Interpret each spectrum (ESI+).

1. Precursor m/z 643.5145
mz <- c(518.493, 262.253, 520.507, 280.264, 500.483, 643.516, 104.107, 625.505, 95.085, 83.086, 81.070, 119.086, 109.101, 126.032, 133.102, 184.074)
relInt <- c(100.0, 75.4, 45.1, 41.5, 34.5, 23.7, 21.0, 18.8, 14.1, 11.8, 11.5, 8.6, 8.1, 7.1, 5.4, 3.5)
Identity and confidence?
Losses from the precursor: H2O to 625.505. Main product ions: 520.507 C34H66NO2+, 518.493 C34H64NO2+, 262.253 C18H32N+. Likely formula C36H71N2O5P ([M+H]+, ion C36H72N2O5P+). (p = 0.71). RT = 16.2 min.
Ranked candidates for C36H71N2O5P [M+H]+: CCCCCCCCCC=CCCC=CC(O)C(COP(=O)(O)CCN)NC(=O)CCCCCCCCCCCCCCC: 0.57 | other: 0.43

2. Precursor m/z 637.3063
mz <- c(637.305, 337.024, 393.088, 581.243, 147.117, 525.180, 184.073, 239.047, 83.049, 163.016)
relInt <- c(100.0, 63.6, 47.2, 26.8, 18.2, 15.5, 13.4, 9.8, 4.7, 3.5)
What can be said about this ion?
Losses from the precursor: C4H8 to 581.243. Fragment formulas: 581.243 C29H43O8P2+, 393.088 C15H23O8P2+. Tentatively CC(C)(C)c1ccc(OP2(=O)OCC3(CO2)COP(=O)(Oc2ccc(C(C)(C)C)cc2C(C)(C)C)OC3)c(C(C)(C)C)c1 (C33H50O8P2, [M+H]+). (p = 0.63). RT = 16.3 min.
Ranked candidates for C33H50O8P2 [M+H]+: CC(C)(C)c1ccc(OP2(=O)OCC3(CO2)COP(=O)(Oc2ccc(C(C)(C)C)cc2C(C)(C)C)OC3)c(C(C)(C)C)c1: 0.63 | other: 0.37

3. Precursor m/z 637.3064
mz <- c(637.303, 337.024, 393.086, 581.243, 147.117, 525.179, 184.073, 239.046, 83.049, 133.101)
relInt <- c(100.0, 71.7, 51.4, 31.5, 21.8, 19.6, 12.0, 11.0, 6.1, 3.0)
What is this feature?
Losses from the precursor: C4H8 to 581.243. Assigned ions: 581.243 C29H43O8P2+, 525.179 C25H35O8P2+, 393.086 C15H23O8P2+, 239.046 C11H12O4P+, 147.117 C11H15+, 83.049 C5H7O+. Tentatively CC(C)(C)c1ccc(OP2(=O)OCC3(CO2)COP(=O)(Oc2ccc(C(C)(C)C)cc2C(C)(C)C)OC3)c(C(C)(C)C)c1 (C33H50O8P2, [M+H]+). (p = 0.63). RT = 16.3 min.
Ranked candidates for C33H50O8P2 [M+H]+: CC(C)(C)c1ccc(OP2(=O)OCC3(CO2)COP(=O)(Oc2ccc(C(C)(C)C)cc2C(C)(C)C)OC3)c(C(C)(C)C)c1: 0.63 | other: 0.37

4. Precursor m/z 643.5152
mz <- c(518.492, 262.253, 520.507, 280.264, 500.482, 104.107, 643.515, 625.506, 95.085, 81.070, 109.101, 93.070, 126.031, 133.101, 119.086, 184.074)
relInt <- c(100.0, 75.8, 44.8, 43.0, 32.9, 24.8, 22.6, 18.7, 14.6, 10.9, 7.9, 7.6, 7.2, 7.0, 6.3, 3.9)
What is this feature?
Losses from the precursor: H2O to 625.506. Assigned ions: 520.507 C34H66NO2+, 518.492 C34H64NO2+, 262.253 C18H32N+. Likely formula C36H71N2O5P ([M+H]+, ion C36H72N2O5P+). (p = 0.71). RT = 16.3 min.
Ranked candidates for C36H71N2O5P [M+H]+: CCCCCCCCCC=CCCC=CC(O)C(COP(=O)(O)CCN)NC(=O)CCCCCCCCCCCCCCC: 0.57 | other: 0.43

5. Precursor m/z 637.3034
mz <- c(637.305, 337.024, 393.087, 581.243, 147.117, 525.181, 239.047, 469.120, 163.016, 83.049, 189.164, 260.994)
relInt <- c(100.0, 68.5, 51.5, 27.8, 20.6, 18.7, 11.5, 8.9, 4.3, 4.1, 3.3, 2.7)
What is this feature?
Losses from the precursor: C4H8 to 581.243. Main product ions: 581.243 C29H43O8P2+, 525.181 C25H35O8P2+, 393.087 C15H23O8P2+, 147.117 C11H15+. Tentatively CC(C)(C)c1ccc(OP2(=O)OCC3(CO2)COP(=O)(Oc2ccc(C(C)(C)C)cc2C(C)(C)C)OC3)c(C(C)(C)C)c1 (C33H50O8P2, [M+H]+). (p = 0.64). RT = 16.5 min.
Ranked candidates for C33H50O8P2 [M+H]+: CC(C)(C)c1ccc(OP2(=O)OCC3(CO2)COP(=O)(Oc2ccc(C(C)(C)C)cc2C(C)(C)C)OC3)c(C(C)(C)C)c1: 0.64 | other: 0.36

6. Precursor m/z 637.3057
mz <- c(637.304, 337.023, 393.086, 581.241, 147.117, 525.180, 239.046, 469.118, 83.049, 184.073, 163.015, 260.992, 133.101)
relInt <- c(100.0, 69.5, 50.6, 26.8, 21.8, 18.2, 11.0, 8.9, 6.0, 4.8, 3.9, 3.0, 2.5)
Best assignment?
Losses from the precursor: C4H8 to 581.241. Fragment formulas: 581.241 C29H43O8P2+, 393.086 C15H23O8P2+, 337.023 C11H15O8P2+, 147.117 C11H15+. Tentatively CC(C)(C)c1ccc(OP2(=O)OCC3(CO2)COP(=O)(Oc2ccc(C(C)(C)C)cc2C(C)(C)C)OC3)c(C(C)(C)C)c1 (C33H50O8P2, [M+H]+). (p = 0.64). RT = 16.5 min.
Ranked candidates for C33H50O8P2 [M+H]+: CC(C)(C)c1ccc(OP2(=O)OCC3(CO2)COP(=O)(Oc2ccc(C(C)(C)C)cc2C(C)(C)C)OC3)c(C(C)(C)C)c1: 0.64 | other: 0.36

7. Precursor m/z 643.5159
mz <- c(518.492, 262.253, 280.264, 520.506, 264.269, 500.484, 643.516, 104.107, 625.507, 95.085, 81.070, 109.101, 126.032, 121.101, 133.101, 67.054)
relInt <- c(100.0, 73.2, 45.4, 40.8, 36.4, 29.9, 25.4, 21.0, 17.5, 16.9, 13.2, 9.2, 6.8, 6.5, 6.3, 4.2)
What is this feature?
Losses from the precursor: H2O to 625.507. Assigned ions: 520.506 C34H66NO2+, 518.492 C34H64NO2+, 280.264 C18H34NO+, 262.253 C18H32N+. Likely formula C36H71N2O5P ([M+H]+, ion C36H72N2O5P+). Class: Sphingolipids. (p = 0.81). RT = 16.5 min.
Ranked candidates for C36H71N2O5P [M+H]+: CCCCCCCCCC=CCCC=CC(O)C(COP(=O)(O)CCN)NC(=O)CCCCCCCCCCCCCCC: 0.30 | other: 0.70

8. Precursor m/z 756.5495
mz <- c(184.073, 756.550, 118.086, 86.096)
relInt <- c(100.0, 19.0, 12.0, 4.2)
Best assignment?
Fragments: 118.086 C5H12NO2+, 86.096 C5H12N+. Likely formula C42H78NO8P ([M+H]+, ion C42H79NO8P+). Class: Glycerophospholipids. (p = 0.82). RT = 16.6 min

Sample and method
Sample origin: Orbicella faveolata
MS platform: impact II
Preparation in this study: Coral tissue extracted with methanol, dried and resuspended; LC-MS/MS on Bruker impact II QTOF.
Time: Fall
Setting: ECA
Health: healthy (SCTLD absent)
Material: coral tissue extract
Project: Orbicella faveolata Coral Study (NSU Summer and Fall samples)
